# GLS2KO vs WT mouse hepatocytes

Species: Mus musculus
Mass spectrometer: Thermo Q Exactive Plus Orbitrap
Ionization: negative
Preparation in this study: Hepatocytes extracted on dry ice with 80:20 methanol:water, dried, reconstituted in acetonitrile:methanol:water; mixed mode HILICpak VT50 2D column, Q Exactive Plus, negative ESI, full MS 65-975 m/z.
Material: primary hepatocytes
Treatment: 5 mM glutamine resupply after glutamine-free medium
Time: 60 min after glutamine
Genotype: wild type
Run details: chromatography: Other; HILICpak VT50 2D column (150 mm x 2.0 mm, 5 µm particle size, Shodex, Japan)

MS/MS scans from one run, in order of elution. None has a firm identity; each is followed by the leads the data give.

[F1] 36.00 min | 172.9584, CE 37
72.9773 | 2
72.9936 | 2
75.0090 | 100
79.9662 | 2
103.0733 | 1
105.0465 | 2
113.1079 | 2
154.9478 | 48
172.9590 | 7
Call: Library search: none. No confident formula. Losses from the precursor: H2O to 154.9478. The spectrum may be mixed.

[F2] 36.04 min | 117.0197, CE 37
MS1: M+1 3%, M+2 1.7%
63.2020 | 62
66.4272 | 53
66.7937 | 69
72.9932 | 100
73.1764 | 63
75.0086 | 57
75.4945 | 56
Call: Ion formula C4H5O4-; adduct and structure open. Some main peaks are unassigned, so the spectrum may be mixed.

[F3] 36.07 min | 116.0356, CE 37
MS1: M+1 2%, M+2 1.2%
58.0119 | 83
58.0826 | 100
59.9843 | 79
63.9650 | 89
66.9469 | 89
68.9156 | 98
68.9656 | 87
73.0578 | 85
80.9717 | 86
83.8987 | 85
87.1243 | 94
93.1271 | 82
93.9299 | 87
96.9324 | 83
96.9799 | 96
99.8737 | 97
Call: Ion formula C4H6NO3-; adduct and structure open. Some main peaks are unassigned, so the spectrum may be mixed.

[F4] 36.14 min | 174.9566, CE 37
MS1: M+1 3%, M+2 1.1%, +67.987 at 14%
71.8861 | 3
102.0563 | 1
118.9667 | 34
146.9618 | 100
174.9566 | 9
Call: Reads as inorganic or metal-containing ion. (p = 0.80)

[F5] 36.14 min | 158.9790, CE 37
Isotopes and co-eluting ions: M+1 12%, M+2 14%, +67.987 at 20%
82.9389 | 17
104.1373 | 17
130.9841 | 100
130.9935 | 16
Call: Reads as inorganic or metal-containing ion. (p = 0.65)

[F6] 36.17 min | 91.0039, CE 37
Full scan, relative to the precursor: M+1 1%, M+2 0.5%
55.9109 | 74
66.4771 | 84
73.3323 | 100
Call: Best ion formula, uncertain: C2H3O4-. Another ion of the same compound would help confirm this. Some main peaks are unassigned, so the spectrum may be mixed.

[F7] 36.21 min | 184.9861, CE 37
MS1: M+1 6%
59.9595 | 6
59.9634 | 6
67.8877 | 6
78.9592 | 100 <O3P- (loss of C3H6O4)>
79.0698 | 7
96.9698 | 98 <H2O4P- (loss of C3H4O3)>
126.9048 | 23
184.9859 | 7 <C3H6O7P- precursor>
Call: C3H6O7P-; most likely C3H7O7P as [M-H]-. No structure assigned. (p = 0.89).
Chance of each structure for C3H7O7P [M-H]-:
  16% 3-phosphoglyceric acid, O=C(O)C(O)COP(=O)(O)O
  7% 2-phosphoglyceric acid, O=C(O)C(CO)OP(=O)(O)O
  3% (1,2-dihydroxy-3-oxopropyl) dihydrogen phosphate, O=CC(O)C(O)OP(=O)(O)O
  74% none of these

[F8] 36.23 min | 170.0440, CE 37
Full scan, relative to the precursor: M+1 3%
74.0391 | 8
94.0432 | 8
102.0562 | 100 <C4H8NO2- (loss of CHNaO2)>
156.1791 | 10
Call: Best ion formula, uncertain: C5H9NNaO4-. Another ion of the same compound would help confirm this. (p = 0.87)

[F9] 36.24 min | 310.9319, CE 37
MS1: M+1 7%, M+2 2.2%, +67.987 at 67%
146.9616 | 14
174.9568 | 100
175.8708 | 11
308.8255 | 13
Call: Reads as inorganic or metal-containing ion. (p = 0.80)

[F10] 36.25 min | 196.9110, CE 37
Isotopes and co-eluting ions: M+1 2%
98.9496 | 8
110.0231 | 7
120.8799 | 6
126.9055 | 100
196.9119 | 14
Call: Reads as inorganic or metal-containing ion. (p = 0.65)

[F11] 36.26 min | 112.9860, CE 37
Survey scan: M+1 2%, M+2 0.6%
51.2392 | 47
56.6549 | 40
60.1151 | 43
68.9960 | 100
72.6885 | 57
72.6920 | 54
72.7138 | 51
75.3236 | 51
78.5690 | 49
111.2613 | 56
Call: Ion formula C2F3O2-; adduct and structure open. This scan alone may not settle the call. Some main peaks are unassigned, so the spectrum may be mixed.

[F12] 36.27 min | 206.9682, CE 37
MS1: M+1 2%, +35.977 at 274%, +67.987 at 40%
78.9593 | 100 <O3P- (loss of C3H5NaO4)>
86.8759 | 5
162.9834 | 7
171.1144 | 6
206.9686 | 13 <C3H5NaO7P- precursor>
Call: C3H5NaO7P-; most likely C3H7O7P as [M+Na-2H]-. No structure assigned. Another ion of the same compound would help confirm this. (p = 0.83)

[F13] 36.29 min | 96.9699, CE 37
56.1594 | 8
58.5831 | 8
62.6711 | 10
78.9594 | 100 <CClO2- (loss of H2O)>
Call: Best ion formula, uncertain: CH2ClO3-. This scan alone may not settle the call. (p = 0.78).
Chance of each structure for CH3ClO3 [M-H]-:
  26% chloromethanetriol, OC(O)(O)Cl
  74% none of these

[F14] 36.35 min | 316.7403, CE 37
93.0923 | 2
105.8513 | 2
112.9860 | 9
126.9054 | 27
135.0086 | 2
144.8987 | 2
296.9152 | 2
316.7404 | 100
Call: Reads as inorganic or metal-containing ion. (p = 0.65)

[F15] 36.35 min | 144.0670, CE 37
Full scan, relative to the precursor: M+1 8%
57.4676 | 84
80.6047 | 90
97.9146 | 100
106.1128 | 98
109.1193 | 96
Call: Ion formula C6H10NO3-; adduct and structure open. Some main peaks are unassigned, so the spectrum may be mixed.

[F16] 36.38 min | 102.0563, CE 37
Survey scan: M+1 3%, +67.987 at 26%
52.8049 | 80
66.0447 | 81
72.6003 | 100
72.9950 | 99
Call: Ion formula C4H8NO2-; adduct and structure open. This scan alone may not settle the call. Some main peaks are unassigned, so the spectrum may be mixed.

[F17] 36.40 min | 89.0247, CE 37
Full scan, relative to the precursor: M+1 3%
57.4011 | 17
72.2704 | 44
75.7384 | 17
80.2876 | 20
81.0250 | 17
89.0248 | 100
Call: Best ion formula, uncertain: C3H5O3-. This scan alone may not settle the call. Some main peaks are unassigned, so the spectrum may be mixed.

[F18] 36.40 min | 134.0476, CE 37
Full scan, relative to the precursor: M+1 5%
60.1266 | 4
72.4167 | 5
105.8336 | 6
107.0367 | 22 <C4H3N4- (loss of HCN)>
130.9770 | 5
134.0478 | 100 <C5H4N5- precursor>
Call: Tentatively Adenine, Nc1nc[nH]c2ncnc1-2 (C5H5N5, [M-H]-). This scan alone may not settle the call. (p = 0.52).
Chance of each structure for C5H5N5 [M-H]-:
  52% Adenine, Nc1nc[nH]c2ncnc1-2
  14% 1H-Pyrazolo[3,4-d]pyrimidin-4-amine, Nc1ncnc2[nH]ncc12
  34% none of these

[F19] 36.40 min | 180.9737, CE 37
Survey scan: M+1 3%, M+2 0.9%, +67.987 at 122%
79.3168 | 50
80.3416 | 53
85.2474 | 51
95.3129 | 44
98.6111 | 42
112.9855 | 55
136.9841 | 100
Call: Ion formula C3HF3NaO4-; adduct and structure open. Another ion of the same compound would help confirm this. Some main peaks are unassigned, so the spectrum may be mixed.

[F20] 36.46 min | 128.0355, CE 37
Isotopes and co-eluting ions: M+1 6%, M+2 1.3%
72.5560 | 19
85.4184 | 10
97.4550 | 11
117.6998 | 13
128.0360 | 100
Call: Ion formula C5H6NO3-; adduct and structure open. This scan alone may not settle the call.

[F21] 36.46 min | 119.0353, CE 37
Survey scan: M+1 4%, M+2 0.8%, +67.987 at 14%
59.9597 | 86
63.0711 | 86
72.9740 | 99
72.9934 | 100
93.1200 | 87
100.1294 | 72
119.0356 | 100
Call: Ion formula C4H7O4-; adduct and structure open. Some main peaks are unassigned, so the spectrum may be mixed.

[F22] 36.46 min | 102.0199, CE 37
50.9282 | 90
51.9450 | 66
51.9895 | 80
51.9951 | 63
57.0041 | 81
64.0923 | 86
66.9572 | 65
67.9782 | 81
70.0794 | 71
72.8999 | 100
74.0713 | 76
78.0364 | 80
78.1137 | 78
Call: Best ion formula, uncertain: C3H4NO3-. Some main peaks are unassigned, so the spectrum may be mixed. The spectrum may be mixed.

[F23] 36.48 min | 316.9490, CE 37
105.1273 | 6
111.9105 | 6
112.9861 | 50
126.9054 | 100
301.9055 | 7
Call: Reads as inorganic or metal-containing ion. (p = 0.65) The spectrum may be mixed.

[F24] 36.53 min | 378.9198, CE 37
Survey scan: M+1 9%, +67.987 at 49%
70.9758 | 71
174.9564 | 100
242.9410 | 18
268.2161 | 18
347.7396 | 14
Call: Reads as inorganic or metal-containing ion. (p = 0.65)

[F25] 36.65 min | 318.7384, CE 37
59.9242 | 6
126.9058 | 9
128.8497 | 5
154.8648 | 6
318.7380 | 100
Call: Reads as inorganic or metal-containing ion. (p = 0.65)
